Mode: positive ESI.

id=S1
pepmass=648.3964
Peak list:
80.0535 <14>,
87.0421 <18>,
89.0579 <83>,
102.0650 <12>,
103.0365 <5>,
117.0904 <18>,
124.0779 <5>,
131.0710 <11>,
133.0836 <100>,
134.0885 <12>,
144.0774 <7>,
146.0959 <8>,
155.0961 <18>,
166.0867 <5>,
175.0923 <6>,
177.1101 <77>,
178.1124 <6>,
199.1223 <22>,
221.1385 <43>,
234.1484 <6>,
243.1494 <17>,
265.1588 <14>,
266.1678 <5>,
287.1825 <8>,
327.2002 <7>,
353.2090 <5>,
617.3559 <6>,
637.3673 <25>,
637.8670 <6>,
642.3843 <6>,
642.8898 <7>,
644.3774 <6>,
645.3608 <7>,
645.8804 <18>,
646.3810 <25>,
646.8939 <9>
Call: Best ion formula, uncertain: C32H58NO12+. A better scan would help confirm this. Some main peaks are unassigned, so the spectrum may be mixed. Observed at 3.8 min.

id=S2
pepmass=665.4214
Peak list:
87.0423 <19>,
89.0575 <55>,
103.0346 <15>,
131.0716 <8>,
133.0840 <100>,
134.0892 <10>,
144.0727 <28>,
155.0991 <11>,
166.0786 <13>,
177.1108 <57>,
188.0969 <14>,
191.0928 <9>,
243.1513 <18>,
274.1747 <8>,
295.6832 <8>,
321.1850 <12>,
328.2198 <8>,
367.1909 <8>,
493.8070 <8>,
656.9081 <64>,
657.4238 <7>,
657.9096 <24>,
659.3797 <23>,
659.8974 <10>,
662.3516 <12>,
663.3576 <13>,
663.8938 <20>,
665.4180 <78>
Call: Best ion formula, uncertain: C32H66KO11+. A better scan would help confirm this. Some main peaks are unassigned, so the spectrum may be mixed. Observed at 3.8 min.

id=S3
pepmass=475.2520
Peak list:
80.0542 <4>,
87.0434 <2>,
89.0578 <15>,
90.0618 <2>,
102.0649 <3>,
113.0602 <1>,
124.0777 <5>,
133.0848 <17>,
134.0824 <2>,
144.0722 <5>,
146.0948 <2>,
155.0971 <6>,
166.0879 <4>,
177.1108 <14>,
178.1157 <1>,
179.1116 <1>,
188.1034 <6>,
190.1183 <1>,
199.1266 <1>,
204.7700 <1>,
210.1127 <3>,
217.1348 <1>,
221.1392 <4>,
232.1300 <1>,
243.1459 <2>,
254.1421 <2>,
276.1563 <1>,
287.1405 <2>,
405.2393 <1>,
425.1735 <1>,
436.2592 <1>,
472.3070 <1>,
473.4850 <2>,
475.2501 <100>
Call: Best ion formula, uncertain: C21H40NaO10+. Another ion of the same compound would help confirm this. Observed at 3.8 min.

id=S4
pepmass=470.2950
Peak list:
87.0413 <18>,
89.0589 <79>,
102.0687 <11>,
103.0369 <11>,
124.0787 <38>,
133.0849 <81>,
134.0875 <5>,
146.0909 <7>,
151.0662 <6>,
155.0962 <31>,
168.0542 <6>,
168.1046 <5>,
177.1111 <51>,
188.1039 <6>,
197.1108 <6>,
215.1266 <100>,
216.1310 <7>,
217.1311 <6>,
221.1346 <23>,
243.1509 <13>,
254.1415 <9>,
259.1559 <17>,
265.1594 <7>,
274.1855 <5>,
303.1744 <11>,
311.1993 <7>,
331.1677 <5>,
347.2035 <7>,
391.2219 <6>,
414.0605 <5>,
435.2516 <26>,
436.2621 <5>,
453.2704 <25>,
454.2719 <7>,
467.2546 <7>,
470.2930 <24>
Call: Likely formula C21H40O10 ([M+NH4]+, ion C21H44NO10+). A better scan would help confirm this. (p = 0.85). Observed at 3.8 min.
Possible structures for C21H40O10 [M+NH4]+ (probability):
- O=C(O)CCCCCCCC(=O)OCCOCCOCCOCCOCCOCCO (in silico): 14%
- other: 86%

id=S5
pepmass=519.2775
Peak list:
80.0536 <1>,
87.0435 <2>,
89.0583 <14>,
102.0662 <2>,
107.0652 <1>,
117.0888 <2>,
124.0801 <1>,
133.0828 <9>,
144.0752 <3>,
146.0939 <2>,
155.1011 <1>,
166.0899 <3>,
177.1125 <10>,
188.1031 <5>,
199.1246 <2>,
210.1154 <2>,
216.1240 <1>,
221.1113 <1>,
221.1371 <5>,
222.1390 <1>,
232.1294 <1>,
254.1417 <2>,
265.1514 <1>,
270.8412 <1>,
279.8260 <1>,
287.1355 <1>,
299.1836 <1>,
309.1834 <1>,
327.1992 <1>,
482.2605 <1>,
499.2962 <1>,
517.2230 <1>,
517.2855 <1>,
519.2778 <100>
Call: Best ion formula, uncertain: C25H43O11+. A better scan would help confirm this. Observed at 3.9 min.

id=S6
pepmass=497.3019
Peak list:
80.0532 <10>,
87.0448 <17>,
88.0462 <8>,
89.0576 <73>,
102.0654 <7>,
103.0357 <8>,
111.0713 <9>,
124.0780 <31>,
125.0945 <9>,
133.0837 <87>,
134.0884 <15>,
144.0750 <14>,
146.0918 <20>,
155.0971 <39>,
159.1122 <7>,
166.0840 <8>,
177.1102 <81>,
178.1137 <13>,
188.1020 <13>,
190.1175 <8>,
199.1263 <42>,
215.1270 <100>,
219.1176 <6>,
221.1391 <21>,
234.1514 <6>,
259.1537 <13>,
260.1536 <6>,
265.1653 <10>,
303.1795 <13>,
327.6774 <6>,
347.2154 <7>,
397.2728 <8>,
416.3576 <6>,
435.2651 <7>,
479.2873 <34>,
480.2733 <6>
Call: Fragments with one fitting formula: 146.0918 C5H12N3O2+, 102.0654 C3H8N3O+, 87.0448 C4H7O2+. Observed at 3.9 min.

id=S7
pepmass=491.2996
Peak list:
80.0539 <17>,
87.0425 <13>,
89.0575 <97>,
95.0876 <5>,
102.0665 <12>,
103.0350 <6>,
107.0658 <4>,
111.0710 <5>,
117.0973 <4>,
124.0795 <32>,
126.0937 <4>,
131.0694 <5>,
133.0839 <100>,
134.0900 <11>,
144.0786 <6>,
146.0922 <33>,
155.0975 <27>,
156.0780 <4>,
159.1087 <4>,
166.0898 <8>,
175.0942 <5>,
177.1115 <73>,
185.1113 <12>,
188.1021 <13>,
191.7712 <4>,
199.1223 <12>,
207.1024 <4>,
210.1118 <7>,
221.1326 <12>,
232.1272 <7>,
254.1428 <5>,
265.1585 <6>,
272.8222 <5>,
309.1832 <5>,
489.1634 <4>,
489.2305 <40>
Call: Best ion formula, uncertain: C28H43O7+. A better scan would help confirm this. Some main peaks are unassigned, so the spectrum may be mixed. Observed at 3.9 min.

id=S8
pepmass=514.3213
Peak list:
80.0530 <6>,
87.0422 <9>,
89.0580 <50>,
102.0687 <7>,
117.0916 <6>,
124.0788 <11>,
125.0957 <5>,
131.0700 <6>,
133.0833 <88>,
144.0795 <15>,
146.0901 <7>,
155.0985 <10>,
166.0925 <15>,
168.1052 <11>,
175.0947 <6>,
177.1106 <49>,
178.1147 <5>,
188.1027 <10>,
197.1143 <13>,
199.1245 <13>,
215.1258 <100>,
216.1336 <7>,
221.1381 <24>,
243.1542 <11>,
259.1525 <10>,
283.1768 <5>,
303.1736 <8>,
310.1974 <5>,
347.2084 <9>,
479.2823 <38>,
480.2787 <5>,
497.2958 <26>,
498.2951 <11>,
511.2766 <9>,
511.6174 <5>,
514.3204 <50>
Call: Best ion formula, uncertain: C23H48NO11+. A better scan would help confirm this. Observed at 3.9 min.

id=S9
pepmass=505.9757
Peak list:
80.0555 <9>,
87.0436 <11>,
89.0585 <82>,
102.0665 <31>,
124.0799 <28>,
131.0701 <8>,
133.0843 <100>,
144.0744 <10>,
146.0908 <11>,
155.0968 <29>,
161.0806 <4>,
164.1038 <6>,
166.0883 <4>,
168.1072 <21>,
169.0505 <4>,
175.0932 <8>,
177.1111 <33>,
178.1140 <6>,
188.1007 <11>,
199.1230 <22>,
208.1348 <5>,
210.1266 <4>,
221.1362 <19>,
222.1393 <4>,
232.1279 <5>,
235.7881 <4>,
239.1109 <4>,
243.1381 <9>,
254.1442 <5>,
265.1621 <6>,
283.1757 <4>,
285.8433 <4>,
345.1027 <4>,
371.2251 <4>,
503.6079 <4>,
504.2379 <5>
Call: Fragments with one fitting formula: 89.0585 C4H9O2+, 87.0436 C4H7O2+. Observed at 3.9 min.

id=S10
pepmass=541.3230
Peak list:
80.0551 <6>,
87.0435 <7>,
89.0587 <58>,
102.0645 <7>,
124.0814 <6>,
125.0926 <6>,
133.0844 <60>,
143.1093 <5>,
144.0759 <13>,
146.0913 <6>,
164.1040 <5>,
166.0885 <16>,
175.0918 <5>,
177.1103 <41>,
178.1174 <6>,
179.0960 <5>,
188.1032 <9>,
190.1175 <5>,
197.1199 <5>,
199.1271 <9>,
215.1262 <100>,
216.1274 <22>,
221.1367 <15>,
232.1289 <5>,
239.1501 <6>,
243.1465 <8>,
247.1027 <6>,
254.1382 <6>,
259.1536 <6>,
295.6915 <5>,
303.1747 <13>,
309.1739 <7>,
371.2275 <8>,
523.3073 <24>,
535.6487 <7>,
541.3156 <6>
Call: Likely formula C25H48O12 ([M+H]+, ion C25H49O12+). A better scan would help confirm this. (p = 0.88). Observed at 3.9 min.
Possible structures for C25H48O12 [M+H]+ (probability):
- O=C(O)CCCCCCCC(=O)OCCOCCOCCOCCOCCOCCOCCOCCO (in silico): 15%
- other: 85%

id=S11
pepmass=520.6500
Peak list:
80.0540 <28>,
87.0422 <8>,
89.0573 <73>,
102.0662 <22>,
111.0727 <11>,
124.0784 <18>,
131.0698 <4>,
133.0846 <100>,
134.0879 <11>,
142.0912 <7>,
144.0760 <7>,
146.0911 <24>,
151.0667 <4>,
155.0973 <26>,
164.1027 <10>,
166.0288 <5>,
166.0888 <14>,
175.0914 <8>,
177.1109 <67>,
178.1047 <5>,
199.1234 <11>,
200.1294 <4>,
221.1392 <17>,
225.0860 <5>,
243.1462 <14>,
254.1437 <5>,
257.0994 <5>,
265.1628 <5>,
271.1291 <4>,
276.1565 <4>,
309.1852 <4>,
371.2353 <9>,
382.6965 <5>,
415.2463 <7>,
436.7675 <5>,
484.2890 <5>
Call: Fragments with one fitting formula: 146.0911 C5H12N3O2+, 144.0760 C5H10N3O2+. Observed at 3.9 min.

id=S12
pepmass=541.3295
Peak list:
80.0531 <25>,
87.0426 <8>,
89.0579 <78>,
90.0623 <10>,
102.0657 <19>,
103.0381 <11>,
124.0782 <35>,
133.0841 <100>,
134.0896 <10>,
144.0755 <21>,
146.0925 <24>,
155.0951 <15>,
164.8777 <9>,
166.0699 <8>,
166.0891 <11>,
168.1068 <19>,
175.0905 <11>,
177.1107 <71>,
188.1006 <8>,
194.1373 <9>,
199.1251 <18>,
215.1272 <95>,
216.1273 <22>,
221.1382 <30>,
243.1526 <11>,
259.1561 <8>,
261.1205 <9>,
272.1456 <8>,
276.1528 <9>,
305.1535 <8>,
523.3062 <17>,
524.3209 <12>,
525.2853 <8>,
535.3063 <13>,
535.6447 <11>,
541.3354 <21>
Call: Fragments with one fitting formula: 144.0755 C5H10N3O2+, 103.0381 C4H7O3+, 102.0657 C3H8N3O+. Observed at 3.9 min.

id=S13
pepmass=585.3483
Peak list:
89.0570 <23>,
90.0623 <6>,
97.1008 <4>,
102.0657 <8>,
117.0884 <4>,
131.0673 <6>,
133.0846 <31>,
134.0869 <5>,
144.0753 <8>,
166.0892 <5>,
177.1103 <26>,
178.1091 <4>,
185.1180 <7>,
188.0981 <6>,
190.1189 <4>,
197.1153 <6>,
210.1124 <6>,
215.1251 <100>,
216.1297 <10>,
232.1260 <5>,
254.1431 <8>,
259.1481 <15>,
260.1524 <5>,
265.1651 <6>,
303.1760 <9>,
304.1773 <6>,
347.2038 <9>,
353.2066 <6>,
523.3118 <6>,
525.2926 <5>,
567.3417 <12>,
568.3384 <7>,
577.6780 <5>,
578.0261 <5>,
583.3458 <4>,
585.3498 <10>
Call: Best ion formula, uncertain: C27H53O13+. A better scan would help confirm this. Some main peaks are unassigned, so the spectrum may be mixed. Observed at 4.0 min.

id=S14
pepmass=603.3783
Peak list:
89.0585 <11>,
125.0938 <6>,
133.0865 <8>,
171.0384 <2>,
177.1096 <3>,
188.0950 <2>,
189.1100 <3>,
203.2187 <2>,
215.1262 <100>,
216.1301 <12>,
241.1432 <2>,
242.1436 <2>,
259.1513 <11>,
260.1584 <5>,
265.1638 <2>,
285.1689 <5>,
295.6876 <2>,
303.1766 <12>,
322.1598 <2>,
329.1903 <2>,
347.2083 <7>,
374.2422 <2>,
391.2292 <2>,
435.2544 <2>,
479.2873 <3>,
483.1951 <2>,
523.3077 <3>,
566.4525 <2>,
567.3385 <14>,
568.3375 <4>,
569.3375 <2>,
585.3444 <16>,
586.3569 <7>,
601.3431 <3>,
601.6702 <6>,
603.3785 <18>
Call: Fragments with one fitting formula: 89.0585 C4H9O2+. Observed at 4.0 min.

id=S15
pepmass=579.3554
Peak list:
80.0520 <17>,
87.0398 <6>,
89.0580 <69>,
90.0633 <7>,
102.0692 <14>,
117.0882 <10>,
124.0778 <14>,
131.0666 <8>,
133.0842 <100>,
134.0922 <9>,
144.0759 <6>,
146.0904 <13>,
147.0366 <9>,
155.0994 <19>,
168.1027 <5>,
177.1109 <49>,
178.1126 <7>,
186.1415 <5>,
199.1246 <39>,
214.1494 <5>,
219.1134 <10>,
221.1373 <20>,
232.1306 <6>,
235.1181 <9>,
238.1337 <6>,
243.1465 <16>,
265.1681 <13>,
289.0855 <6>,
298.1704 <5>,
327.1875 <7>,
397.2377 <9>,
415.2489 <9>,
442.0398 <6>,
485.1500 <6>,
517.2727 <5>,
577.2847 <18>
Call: Best ion formula, uncertain: C32H51O9+. A better scan would help confirm this. Some main peaks are unassigned, so the spectrum may be mixed. Observed at 4.0 min.

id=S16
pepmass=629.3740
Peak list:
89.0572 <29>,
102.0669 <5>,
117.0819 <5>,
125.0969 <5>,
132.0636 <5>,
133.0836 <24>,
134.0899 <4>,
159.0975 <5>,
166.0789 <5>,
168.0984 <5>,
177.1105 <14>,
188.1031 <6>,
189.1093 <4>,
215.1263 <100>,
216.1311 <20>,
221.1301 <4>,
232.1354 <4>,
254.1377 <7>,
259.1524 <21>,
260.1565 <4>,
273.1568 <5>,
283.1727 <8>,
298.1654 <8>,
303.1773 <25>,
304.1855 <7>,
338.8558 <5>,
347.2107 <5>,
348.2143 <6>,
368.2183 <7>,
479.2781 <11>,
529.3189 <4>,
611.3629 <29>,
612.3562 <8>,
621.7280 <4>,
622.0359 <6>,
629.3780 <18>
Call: Likely formula C29H56O14 ([M+H]+, ion C29H57O14+). A better scan would help confirm this. (p = 0.74). Observed at 4.0 min.
Possible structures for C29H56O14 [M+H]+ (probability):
- C#CCOCCOCCOCCOCCOCCOCCOCCOCCOCCOCCOCCOCCOCCO: 27%
- other: 73%

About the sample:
Sample origin: Homo sapiens
MS platform: maXis
Study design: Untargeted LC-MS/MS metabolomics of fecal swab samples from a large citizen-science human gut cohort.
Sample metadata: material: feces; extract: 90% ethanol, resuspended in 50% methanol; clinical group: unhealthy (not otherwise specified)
Data set: AmericanGut3K dataset
MassIVE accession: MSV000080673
